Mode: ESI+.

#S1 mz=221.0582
103.0564:8,107.0580:25,108.0674:72 = C6H8N2+•,109.0589:8,117.9220:9,118.0407:7,120.0825:9,130.0678:8,132.0430:12 = C6H4N4+•,135.0421:11,137.0448:8,138.9350:7,139.0809:7,140.9243:7,143.0536:13,152.0712:8,153.9595:8,156.9807:7,157.0754:8 = C10H9N2+,158.0633:13,159.0766:15,160.9076:9,163.0427:7,165.0029:7,169.0127:8,169.0608:18,169.0903:8,170.0719:7,177.0445:9,184.0747:8,185.0821:100 = C10H9N4+,186.0885:94 = C10H10N4+•,187.0899:11,187.1233:7,194.1212:10,221.0579:22 = C10H10ClN4+ (precursor)
Assignment: C10H10ClN4+; most likely C10H9ClN4 as [M+H]+. No structure assigned. RT 0.5 min.

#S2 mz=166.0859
91.0538:5 = C7H7+ benzyl/tropylium,92.0603:3,93.0685:7,102.0447:6,103.0534:100 = C8H7+,104.0561:11,105.0637:4,118.0636:6,119.0724:3,120.0801:76 = C8H10N+ phenylalanine immonium,121.0845:18
Assignment: Likely Phenylalanine, NC(Cc1ccccc1)C(=O)O (C9H11NO2, [M+H]+). Class: Carboxylic acids and derivatives. A better scan would help confirm this. RT 0.6 min.
Ranked candidates for C9H11NO2 [M+H]+: Phenylalanine, NC(Cc1ccccc1)C(=O)O, p=0.90; not listed, p=0.10

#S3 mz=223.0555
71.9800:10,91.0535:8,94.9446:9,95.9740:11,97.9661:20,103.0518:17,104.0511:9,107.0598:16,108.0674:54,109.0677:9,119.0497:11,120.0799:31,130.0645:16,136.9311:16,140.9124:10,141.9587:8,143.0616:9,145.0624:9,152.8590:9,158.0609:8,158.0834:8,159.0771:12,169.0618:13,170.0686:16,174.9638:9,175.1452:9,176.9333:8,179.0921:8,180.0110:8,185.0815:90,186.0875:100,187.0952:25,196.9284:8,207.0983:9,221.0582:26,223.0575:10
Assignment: Ion formula probably C10H10ClN4+. The selected precursor is its M+2 isotope peak. RT 0.6 min.

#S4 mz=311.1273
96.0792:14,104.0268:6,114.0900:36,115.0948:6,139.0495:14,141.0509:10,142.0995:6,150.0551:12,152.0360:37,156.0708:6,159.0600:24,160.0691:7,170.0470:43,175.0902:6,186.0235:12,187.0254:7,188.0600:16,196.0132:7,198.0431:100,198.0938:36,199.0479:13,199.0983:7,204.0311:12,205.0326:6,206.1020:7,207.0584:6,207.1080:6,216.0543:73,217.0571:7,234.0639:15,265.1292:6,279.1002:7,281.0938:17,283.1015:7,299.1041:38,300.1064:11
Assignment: Small ions: 139.0495 C6H7N2O2+. Formula: undetermined. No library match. RT 1.0 min.

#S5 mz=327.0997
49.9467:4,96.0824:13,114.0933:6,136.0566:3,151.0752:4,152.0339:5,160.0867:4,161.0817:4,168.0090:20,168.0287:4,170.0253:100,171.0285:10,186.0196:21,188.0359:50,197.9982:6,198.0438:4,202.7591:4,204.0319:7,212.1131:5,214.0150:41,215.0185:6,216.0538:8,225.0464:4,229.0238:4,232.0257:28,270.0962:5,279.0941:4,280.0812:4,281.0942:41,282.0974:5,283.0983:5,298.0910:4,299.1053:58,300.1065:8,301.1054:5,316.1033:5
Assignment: Neutral losses: CO to 299.1053, CH2O2 to 281.0942. Formula: undetermined. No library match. RT 1.0 min.

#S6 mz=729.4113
129.1027:4 = C6H13N2O+,141.1067:5,169.0972:6 = C8H13N2O2+,185.0909:9 = C8H13N2O3+,185.1654:7,213.1606:8,226.1194:4,238.1214:8 = C16H16NO+,254.1520:4 = C17H20NO+,256.1272:6,262.1379:24 = C10H20N3O5+,282.1773:5,284.1229:13,285.1223:11 = C16H17N2O3+,299.0515:4,300.1908:8,301.1850:6 = C13H25N4O4+,302.1419:5,303.1349:5,303.3430:4,333.1778:16,351.2090:4,371.1536:10,372.1591:6,379.2423:4,397.2569:4,412.2191:12,430.2299:59,431.2279:7,432.2352:5,517.2578:13,518.2633:4,565.2834:5,631.3362:5 = C26H47N8O10+,711.3961:5,729.4091:100 = C32H57N8O11+ (precursor)
Assignment: C32H57N8O11+; most likely C32H56N8O11 as [M+H]+. No structure assigned. RT 1.0 min.
Ranked candidates for C32H56N8O11 [M+H]+: CC(C)CC(NC(=O)C(N)C(C)C)C(=O)NC(CO)C(=O)N1CCCC1C(=O)NC(C)C(=O)NC(CC(=O)O)C(=O)NC(CCCCN)C(=O)O, p=0.30; CCC(C)C(NC(=O)C(N)C(C)C)C(=O)NC(CO)C(=O)N1CCCC1C(=O)NC(C)C(=O)NC(CC(=O)O)C(=O)NC(CCCCN)C(=O)O (in silico), p=0.03; not listed, p=0.67

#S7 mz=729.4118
129.1007:10,141.1014:11 = C7H13N2O+,147.1114:13 = C6H15N2O2+,157.0987:13,169.0980:18,185.0944:10,185.1695:22,213.1599:18 = C11H21N2O2+,216.0991:7 = C9H10N7+,238.1197:9,257.1204:9,262.1418:26 = C15H20NO3+,263.1510:13 = C15H21NO3+•,284.1241:26,284.1528:12,300.1901:15 = C14H26N3O4+,333.1746:9 = C13H25N4O6+,337.2036:8 = C22H27NO2+•,343.1206:9,355.2056:8,371.1555:14,406.9759:7,412.2138:20 = C13H30N7O8+,430.2281:66,431.2326:27,500.2526:7 = C18H38N5O11+,505.9578:9,517.2609:35,518.2643:17,527.0761:7,538.1038:7,540.0098:10,601.3270:9 = C25H45N8O9+,630.3411:11 = C27H48N7O10+,711.3989:8 = C32H55N8O10+,729.4095:100 = C32H57N8O11+ (precursor)
Assignment: C32H57N8O11+; most likely C32H56N8O11 as [M+H]+. No structure assigned. RT 1.0 min.
Ranked candidates for C32H56N8O11 [M+H]+: CC(C)CC(NC(=O)C(N)C(C)C)C(=O)NC(CO)C(=O)N1CCCC1C(=O)NC(C)C(=O)NC(CC(=O)O)C(=O)NC(CCCCN)C(=O)O, p=0.30; CCC(C)C(NC(=O)C(N)C(C)C)C(=O)NC(CO)C(=O)N1CCCC1C(=O)NC(C)C(=O)NC(CC(=O)O)C(=O)NC(CCCCN)C(=O)O (in silico), p=0.03; not listed, p=0.67

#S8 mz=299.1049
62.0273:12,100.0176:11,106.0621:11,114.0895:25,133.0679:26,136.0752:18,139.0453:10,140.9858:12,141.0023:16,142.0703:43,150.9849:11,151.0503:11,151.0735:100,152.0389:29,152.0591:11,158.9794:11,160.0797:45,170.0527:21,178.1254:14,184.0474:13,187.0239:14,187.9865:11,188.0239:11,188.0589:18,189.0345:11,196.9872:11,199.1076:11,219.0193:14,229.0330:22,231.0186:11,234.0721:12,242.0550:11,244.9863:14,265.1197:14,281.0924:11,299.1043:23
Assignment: Small ions: 136.0752 C8H10NO+. Commonly read as 136.0752 (tyrosine immonium), though other structures fit. Formula: undetermined. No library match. RT 1.1 min.

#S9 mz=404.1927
115.0863:16 = C5H11N2O+,129.0987:12,132.0807:13 = C9H10N+,141.0612:11,144.0810:38 = C10H10N+,145.0840:11,159.0917:100 = C10H11N2+,160.0112:11 = C4H4N2O5+•,160.0960:13,167.0827:20,169.0748:13 = C11H9N2+,170.0574:21,172.0498:12 = C9H6N3O+,175.0164:12,175.1111:16 = C12H15O+,187.0883:27,190.0550:11,194.0381:12,195.1139:11,203.0807:15 = C11H11N2O2+,210.9088:10,213.0939:11,230.1280:18 = C13H16N3O+,238.9291:11,243.7835:10,245.0916:52 = C13H13N2O3+,246.0974:13,262.1129:22 = C8H16N5O5+,263.1118:11 = C12H15N4O3+,268.1266:11,282.1213:10 = C16H16N3O2+,285.1207:10 = C14H15N5O2+•,293.1818:12,296.8520:12,326.8484:12,327.9814:12
Assignment: Ion formula probably C19H26N5O5+. RT 2.1 min.
Ranked candidates for C19H25N5O5 [M+H]+: CC(NC(=O)C(N)Cc1c[nH]c2ccccc12)C(=O)NC(CCC(N)=O)C(=O)O, p=0.05; CC(NC(=O)C(N)Cc1c[nH]c2ccccc12)C(=O)NC(C)C(=O)NCC(=O)O (in silico), p=0.04; CC(N)C(=O)NC(Cc1c[nH]c2ccccc12)C(=O)NC(CCC(N)=O)C(=O)O, p=0.04; CC(NC(=O)C(CCC(N)=O)NC(=O)C(N)Cc1c[nH]c2ccccc12)C(=O)O, p=0.03; CC(N)C(=O)NC(C)C(=O)NC(Cc1c[nH]c2ccccc12)C(=O)NCC(=O)O (in silico), p=0.03; not listed, p=0.81

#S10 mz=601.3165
141.1011:23 = C7H13N2O+,142.1065:7,157.0958:30 = C7H13N2O2+,167.0852:7 = C13H11+,169.0952:45 = C6H11N5O+•,175.0531:6,185.0914:30 = C8H13N2O3+,185.1638:26 = C10H21N2O+,187.1096:6,188.1455:6,196.0749:6 = C13H10NO+,201.1253:6,205.0816:19,213.1585:23 = C11H21N2O2+,239.2025:6,256.1290:25 = C11H18N3O4+,257.1264:6,274.1370:7,282.1822:6,286.1303:6,298.2130:6,300.1881:8 = C9H26N5O6+,302.1343:100 = C12H20N3O6+,303.1340:33,303.2007:6 = C13H27N4O4+,304.1407:10,368.8203:6,371.1571:11 = C17H25NO8+•,372.1568:13,389.1655:33 = C15H25N4O8+,390.1647:13 = C21H26O7+•,390.2206:6,416.2498:7,449.2746:6,484.2407:7,601.3130:6 = C26H45N6O10+ (precursor)
Assignment: C26H45N6O10+; most likely C26H44N6O10 as [M+H]+. No structure assigned. Class: Polypeptides. RT 2.1 min.

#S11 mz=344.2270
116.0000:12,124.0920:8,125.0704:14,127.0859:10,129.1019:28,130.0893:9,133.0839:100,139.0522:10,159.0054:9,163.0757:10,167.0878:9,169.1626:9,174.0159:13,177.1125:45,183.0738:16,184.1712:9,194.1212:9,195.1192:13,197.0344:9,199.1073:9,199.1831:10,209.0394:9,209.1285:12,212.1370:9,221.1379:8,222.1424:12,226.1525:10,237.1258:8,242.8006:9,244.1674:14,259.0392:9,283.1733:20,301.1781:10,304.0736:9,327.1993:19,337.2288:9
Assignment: Ion formula probably C14H34NO8+. Some main peaks are unassigned, so the spectrum may be mixed. RT 2.2 min.

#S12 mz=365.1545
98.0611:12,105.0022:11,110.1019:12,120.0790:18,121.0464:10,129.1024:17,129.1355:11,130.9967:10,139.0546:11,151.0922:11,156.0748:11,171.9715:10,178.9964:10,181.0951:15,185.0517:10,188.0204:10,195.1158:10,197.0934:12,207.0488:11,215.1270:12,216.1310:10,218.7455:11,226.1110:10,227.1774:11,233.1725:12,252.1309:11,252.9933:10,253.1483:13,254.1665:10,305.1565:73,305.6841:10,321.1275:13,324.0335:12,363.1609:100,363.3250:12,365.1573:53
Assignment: Small ions: 139.0546 C11H7+, 129.1024 C6H13N2O+. Formula: undetermined. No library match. RT 2.2 min.

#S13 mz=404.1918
99.0537:6,110.0720:10,112.0881:5,115.0863:7 = C5H11N2O+,129.1001:7,130.0621:9,132.0789:22,136.0805:5,143.0691:6 = C7H11O3+,144.0822:20,156.0681:5,159.0906:100 = C10H11N2+,159.9132:6,172.1097:5,182.1241:5,187.0864:17 = C11H11N2O+,188.1016:5 = C7H14N3O3+,189.1053:6,193.0343:5 = C7H5N4O3+,198.1381:5,212.1345:6 = C5H18N5O4+,214.0845:6,226.1480:5,230.1269:10 = C13H16N3O+,245.0901:46,249.1006:5 = C16H13N2O+,260.9720:5,284.1702:7 = C12H22N5O3+,292.1098:5,311.0805:8,313.1957:10,337.0135:6,359.0788:5,359.1391:5,367.1923:9,395.2670:6
Assignment: Ion formula probably C19H26N5O5+. RT 2.3 min.

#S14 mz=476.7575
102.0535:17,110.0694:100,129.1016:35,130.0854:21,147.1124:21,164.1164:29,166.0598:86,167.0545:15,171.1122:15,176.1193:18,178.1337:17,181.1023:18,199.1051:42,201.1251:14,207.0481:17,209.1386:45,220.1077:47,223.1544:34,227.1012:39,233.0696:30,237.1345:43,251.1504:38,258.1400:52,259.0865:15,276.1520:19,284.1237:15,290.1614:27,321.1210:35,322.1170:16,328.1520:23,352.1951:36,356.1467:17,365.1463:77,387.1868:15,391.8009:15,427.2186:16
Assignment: Small ions: 147.1124 C6H15N2O2+. Formula: undetermined. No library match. RT 2.3 min.

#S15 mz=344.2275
76.0254:3,89.0607:6,110.0726:5,129.1014:12,131.9722:3,133.0853:100 = C6H13O3+,134.0889:9,135.1145:4,136.0778:6,139.0077:3,139.0557:7,151.0958:4 = C6H15O4+,152.0654:3,161.0628:6,177.1118:34 = C8H17O4+,178.1182:7,179.1177:3,183.0774:22,185.9966:4,186.1186:5,188.0135:5,190.0385:4,195.1211:11 = C8H19O5+,204.1028:4,207.0526:4,209.0998:4,212.0997:6,214.1209:4,221.1329:5,226.1506:3,233.0722:6,239.1469:5 = C10H23O6+,283.1692:13,290.1323:3,327.2007:17 = C14H31O8+,328.1983:9
Assignment: [M+NH4]+ of C14H30O8; best candidate, uncertain: heptaethylene glycol, OCCOCCOCCOCCOCCOCCOCCO. Class: Organooxygen compounds. RT 2.3 min.
Ranked candidates for C14H30O8 [M+NH4]+: heptaethylene glycol, OCCOCCOCCOCCOCCOCCOCCO, p=0.58; not listed, p=0.42

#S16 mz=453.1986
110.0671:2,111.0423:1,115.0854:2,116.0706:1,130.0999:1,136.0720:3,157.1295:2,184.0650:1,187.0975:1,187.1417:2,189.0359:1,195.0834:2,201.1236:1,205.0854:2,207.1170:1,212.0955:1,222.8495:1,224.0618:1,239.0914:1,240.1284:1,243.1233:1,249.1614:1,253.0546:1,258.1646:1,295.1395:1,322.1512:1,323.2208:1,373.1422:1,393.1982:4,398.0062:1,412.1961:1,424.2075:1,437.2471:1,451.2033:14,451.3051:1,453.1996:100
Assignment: Small ions: 116.0706 C5H10NO2+, 115.0854 C5H11N2O+. Formula: undetermined. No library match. RT 2.5 min.

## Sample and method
Organism or sample type: Homo sapiens
Instrument: maXis
Run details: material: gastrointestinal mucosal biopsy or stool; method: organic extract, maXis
Data set: Human dataset
Keywords: Human, Gastrointestinal tract
